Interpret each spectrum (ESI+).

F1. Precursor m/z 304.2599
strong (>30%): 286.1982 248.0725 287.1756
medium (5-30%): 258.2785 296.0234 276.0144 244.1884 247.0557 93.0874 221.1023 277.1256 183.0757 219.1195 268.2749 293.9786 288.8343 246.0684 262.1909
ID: Tentative composition C18H35NNaO+. Another ion of the same compound would help confirm this. Much of the strong signal is not assigned to this ion. Retention 10.0 min.

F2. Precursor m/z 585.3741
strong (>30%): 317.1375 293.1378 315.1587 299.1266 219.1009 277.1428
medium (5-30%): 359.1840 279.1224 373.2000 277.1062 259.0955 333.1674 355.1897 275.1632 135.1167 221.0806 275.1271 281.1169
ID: Tentative composition C35H53O7+. Retention 10.4 min.
Assigned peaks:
  135.1167 C10H15+
  219.1009 C13H15O3+
  221.0806 C12H13O4+
  259.0955 C15H15O4+
  275.1271 C16H19O4+
  275.1632 C17H23O3+
  277.1062 C15H17O5+
  277.1428 C16H21O4+
  279.1224 C15H19O5+
  281.1169 C18H17O3+
  293.1378 C16H21O5+
  299.1266 C18H19O4+
  315.1587 C19H23O4+
  317.1375 C18H21O5+
  333.1674 C19H25O5+
  355.1897 C22H27O4+
  359.1840 C21H27O5+
  373.2000 C22H29O5+

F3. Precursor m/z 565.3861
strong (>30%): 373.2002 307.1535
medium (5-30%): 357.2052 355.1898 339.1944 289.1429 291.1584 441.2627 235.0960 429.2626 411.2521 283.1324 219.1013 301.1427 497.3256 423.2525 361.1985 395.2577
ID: Tentative composition C36H53O5+. Class: Prenol lipids. Retention 10.2 min.
Assigned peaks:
  219.1013 C13H15O3+
  235.0960 C13H15O4+
  283.1324 C18H19O3+
  289.1429 C17H21O4+
  291.1584 C17H23O4+
  301.1427 C18H21O4+
  307.1535 C17H23O5+
  339.1944 C22H27O3+
  355.1898 C22H27O4+
  357.2052 C22H29O4+
  361.1985 C21H29O5+
  373.2002 C22H29O5+
  395.2577 C26H35O3+
  411.2521 C26H35O4+
  423.2525 C27H35O4+
  429.2626 C26H37O5+
  441.2627 C27H37O5+
  497.3256 C31H45O5+ (C5H8 lost)

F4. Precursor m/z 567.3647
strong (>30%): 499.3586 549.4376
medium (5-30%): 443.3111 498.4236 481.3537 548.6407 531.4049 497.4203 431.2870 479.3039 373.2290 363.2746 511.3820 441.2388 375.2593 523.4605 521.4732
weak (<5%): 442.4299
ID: Tentative composition C35H51O6+. A better scan would help confirm this. Much of the strong signal is not assigned to this ion. Retention 10.0 min.

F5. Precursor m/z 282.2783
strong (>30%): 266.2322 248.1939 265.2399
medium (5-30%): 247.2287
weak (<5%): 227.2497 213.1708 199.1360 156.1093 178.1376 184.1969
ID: Tentative composition C18H36NO+. Much of the strong signal is not assigned to this ion. Retention 10.4 min.

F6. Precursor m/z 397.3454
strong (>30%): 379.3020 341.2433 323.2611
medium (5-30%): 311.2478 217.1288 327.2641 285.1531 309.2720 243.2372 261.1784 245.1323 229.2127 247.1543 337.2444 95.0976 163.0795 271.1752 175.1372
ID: The ion is C28H45O+. A better scan would help confirm this. Much of the strong signal is not assigned to this ion. Retention 10.5 min.

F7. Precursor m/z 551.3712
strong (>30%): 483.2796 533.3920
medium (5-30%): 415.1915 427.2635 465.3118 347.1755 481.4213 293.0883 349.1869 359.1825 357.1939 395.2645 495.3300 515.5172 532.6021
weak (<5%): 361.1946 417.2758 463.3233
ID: Tentative composition C35H51O5+. A better scan would help confirm this. Much of the strong signal is not assigned to this ion. Retention 10.4 min.

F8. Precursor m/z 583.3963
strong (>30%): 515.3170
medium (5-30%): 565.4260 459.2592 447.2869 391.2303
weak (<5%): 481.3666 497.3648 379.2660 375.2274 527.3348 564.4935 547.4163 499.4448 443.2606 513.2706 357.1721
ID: The ion is C36H55O6+. A better scan would help confirm this. Much of the strong signal is not assigned to this ion. Retention 10.0 min.

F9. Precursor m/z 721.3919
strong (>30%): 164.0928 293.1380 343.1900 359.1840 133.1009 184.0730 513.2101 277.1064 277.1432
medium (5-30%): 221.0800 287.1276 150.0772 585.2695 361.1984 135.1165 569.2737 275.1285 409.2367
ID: Low-mass fragments fit 164.0928 C7H10N5+, 150.0772 C6H8N5+, 135.1165 C10H15+, 133.1009 C10H13+. Retention 10.2 min.

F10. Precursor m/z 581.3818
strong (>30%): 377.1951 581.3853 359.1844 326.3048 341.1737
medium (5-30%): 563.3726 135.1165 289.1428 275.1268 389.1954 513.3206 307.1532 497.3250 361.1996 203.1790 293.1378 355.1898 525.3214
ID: Tentative composition C36H53O6+. Retention 10.5 min.
Assigned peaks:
  135.1165 C10H15+
  203.1790 C15H23+
  275.1268 C16H19O4+
  289.1428 C17H21O4+
  293.1378 C16H21O5+
  307.1532 C17H23O5+
  341.1737 C21H25O4+
  355.1898 C22H27O4+
  359.1844 C21H27O5+
  361.1996 C21H29O5+
  377.1951 C21H29O6+
  389.1954 C22H29O6+
  497.3250 C31H45O5+ (C5H8O lost)
  513.3206 C31H45O6+ (C5H8 lost)
  525.3214 C32H45O6+ (C4H8 lost)
  563.3726 C36H51O5+ (H2O lost)
  581.3853 C36H53O6+ (precursor)

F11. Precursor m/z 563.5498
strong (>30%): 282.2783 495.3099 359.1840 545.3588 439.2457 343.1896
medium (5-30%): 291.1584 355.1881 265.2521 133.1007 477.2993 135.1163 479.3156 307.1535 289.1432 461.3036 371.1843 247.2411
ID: Tentative composition C36H71N2O2+. A better scan would help confirm this. Much of the strong signal is not assigned to this ion. Retention 10.2 min.

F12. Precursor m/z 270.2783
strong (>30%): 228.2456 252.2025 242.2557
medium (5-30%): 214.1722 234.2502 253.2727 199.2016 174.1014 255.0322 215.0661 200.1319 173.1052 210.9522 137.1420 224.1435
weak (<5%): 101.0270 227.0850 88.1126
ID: Tentative composition C17H36NO+. A better scan would help confirm this. Much of the strong signal is not assigned to this ion. Retention 10.1 min.

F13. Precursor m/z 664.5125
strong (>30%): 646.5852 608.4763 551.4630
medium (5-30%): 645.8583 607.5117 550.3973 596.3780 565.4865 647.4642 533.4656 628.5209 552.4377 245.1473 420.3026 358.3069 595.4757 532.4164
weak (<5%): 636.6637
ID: Tentative composition C39H70NO7+. A better scan would help confirm this. Retention 10.5 min.

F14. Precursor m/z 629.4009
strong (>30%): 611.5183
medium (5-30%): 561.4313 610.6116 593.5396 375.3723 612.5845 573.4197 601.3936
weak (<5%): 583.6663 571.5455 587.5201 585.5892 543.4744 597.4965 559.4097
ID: Tentative composition C35H58NaO8+. Another ion of the same compound would help confirm this. Retention 10.7 min.

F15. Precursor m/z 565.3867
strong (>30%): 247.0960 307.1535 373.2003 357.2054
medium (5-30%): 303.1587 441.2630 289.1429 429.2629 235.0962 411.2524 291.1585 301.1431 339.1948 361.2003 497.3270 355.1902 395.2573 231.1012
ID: C36H53O5+; most likely C36H52O5 as [M+H]+. No structure assigned. Retention 10.5 min.
Assigned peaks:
  231.1012 C14H15O3+
  235.0962 C13H15O4+
  247.0960 C14H15O4+
  289.1429 C17H21O4+
  291.1585 C17H23O4+
  301.1431 C18H21O4+
  303.1587 C18H23O4+
  307.1535 C17H23O5+
  339.1948 C22H27O3+
  355.1902 C22H27O4+
  357.2054 C22H29O4+
  361.2003 C21H29O5+
  373.2003 C22H29O5+
  395.2573 C26H35O3+
  411.2524 C26H35O4+
  429.2629 C26H37O5+
  441.2630 C27H37O5+

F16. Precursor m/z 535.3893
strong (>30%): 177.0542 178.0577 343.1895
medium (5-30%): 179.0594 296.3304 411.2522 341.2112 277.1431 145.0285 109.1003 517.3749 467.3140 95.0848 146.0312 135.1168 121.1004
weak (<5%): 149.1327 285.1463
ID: Low-mass fragments fit 135.1168 C10H15+, 121.1004 C9H13+, 109.1003 C8H13+, 95.0848 C7H11+. Retention 10.0 min.

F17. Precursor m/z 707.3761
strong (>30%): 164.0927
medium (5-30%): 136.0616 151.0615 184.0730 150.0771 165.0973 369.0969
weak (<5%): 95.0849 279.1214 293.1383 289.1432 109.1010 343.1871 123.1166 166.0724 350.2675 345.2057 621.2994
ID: Low-mass fragments fit 164.0927 C7H10N5+, 150.0771 C6H8N5+, 136.0616 C5H6N5+. Often a marker: 136.0616 (protonated adenine); isomers are possible. Retention 10.0 min.

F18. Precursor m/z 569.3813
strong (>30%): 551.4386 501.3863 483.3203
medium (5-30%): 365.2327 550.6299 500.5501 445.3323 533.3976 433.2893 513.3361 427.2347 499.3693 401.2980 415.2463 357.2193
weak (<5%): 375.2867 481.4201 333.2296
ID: The ion is C35H53O6+. A better scan would help confirm this. Much of the strong signal is not assigned to this ion. Retention 10.2 min.

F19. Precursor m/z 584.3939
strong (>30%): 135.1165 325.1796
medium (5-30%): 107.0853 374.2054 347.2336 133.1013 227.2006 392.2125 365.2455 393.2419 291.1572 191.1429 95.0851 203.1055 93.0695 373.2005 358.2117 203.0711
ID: Low-mass fragments fit 135.1165 C10H15+, 133.1013 C10H13+, 107.0853 C8H11+, 95.0851 C7H11+, 93.0695 C7H9+. Retention 10.6 min.

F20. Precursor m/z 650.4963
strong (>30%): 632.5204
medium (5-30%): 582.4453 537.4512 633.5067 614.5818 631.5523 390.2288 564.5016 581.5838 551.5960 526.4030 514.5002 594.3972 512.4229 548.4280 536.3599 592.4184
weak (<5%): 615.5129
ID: Tentative composition C38H68NO7+. Retention 10.0 min.

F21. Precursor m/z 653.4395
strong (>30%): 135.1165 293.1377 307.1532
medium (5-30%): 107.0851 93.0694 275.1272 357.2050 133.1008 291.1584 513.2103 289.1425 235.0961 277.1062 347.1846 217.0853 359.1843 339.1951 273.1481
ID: Candidate ion formulas, none certain: C40H61O7+, score 0.69. The first would be C40H60O7 as [M+H]+. Under C40H61O7+: assigned ions: 359.1843 C21H27O5+, 357.2050 C22H29O4+, 347.1846 C20H27O5+, 339.1951 C22H27O3+, 307.1532 C17H23O5+, 293.1377 C16H21O5+, 291.1584 C17H23O4+, 289.1425 C17H21O4+, 277.1062 C15H17O5+, 275.1272 C16H19O4+, 273.1481 C17H21O3+, 235.0961 C13H15O4+, 217.0853 C13H13O3+, 135.1165 C10H15+, 133.1008 C10H13+, 107.0851 C8H11+, 93.0694 C7H9+. Retention 10.3 min.

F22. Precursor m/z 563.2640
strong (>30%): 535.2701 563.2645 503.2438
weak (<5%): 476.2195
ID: Tentative composition C34H35N4O4+. Class: Tetrapyrroles and derivatives. Retention 10.6 min.
Assigned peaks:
  476.2195 C32H30NO3+ (C2H5N3O lost)
  503.2438 C32H31N4O2+ (C2H4O2 lost)
  535.2701 C33H35N4O3+ (CO lost)
  563.2645 C34H35N4O4+ (precursor)
Ranked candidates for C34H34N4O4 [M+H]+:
  C=CC1=C(C)c2cc3[nH]c(cc4nc(cc5[nH]c(cc1n2)c(C)c5CCC(=O)O)C(CCOC=O)=C4C)c(C)c3C=C 0.20
  none of these 0.80

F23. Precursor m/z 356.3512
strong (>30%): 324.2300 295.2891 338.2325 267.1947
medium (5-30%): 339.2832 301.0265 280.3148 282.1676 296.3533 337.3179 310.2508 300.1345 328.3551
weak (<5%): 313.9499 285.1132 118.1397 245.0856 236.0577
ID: Tentative composition C22H46NO2+. Retention 10.2 min.

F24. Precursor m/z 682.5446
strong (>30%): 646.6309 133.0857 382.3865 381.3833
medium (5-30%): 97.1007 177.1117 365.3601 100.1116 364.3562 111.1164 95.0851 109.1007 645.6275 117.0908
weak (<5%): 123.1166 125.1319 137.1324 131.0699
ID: Likely inorganic or metal-containing ion. A better scan would help confirm this. Retention 10.7 min.

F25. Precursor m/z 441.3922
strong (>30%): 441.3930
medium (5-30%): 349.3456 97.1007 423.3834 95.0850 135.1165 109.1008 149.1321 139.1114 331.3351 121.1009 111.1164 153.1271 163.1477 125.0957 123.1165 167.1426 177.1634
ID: Tentatively the lipid MG 24:1 (C27H52O4, [M+H]+). Retention 10.4 min.
Assigned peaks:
  95.0850 C7H11+
  97.1007 C7H13+
  109.1008 C8H13+
  111.1164 C8H15+
  121.1009 C9H13+
  123.1165 C9H15+
  125.0957 C8H13O+
  135.1165 C10H15+
  139.1114 C9H15O+
  149.1321 C11H17+
  153.1271 C10H17O+
  163.1477 C12H19+
  167.1426 C11H19O+
  177.1634 C13H21+
  331.3351 C24H43+
  349.3456 C24H45O+ (C3H8O3 lost)
  423.3834 C27H51O3+ (H2O lost)
  441.3930 C27H53O4+ (precursor)

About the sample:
Source given for the study: soil microbial community
Instrument: LTQ Orbitrap Velos Pro
Study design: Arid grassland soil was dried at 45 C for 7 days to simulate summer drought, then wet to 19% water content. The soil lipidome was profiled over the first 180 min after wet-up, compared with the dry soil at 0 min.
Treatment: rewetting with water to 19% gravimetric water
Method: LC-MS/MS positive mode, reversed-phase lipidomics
Material: arid grassland soil
Time: 90 min after wet-up
Data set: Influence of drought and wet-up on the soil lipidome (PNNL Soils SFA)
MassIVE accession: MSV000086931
